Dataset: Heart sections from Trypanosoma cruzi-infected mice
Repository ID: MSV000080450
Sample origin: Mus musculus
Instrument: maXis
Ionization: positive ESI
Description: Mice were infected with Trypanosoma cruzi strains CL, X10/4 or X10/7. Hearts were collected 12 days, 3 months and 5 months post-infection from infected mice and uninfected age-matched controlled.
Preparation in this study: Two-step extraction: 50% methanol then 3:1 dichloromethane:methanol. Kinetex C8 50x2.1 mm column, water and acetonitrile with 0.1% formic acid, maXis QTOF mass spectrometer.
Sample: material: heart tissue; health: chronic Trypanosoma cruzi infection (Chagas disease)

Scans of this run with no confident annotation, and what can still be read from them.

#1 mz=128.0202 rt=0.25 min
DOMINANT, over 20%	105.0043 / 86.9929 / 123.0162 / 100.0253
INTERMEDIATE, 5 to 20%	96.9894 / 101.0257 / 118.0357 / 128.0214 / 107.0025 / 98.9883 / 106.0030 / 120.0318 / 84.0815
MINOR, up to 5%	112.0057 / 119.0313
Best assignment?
Mass differences fit CO to 100.0253.

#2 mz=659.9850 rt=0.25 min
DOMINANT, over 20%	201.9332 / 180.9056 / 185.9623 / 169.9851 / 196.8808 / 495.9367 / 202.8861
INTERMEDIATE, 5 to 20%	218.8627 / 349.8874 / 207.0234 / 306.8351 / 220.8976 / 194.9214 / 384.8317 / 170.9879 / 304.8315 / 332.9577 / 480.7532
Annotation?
Likely inorganic or metal-containing ion. A better scan would help confirm this.

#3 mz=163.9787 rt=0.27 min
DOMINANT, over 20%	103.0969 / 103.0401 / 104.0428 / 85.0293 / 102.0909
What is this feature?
No annotation.
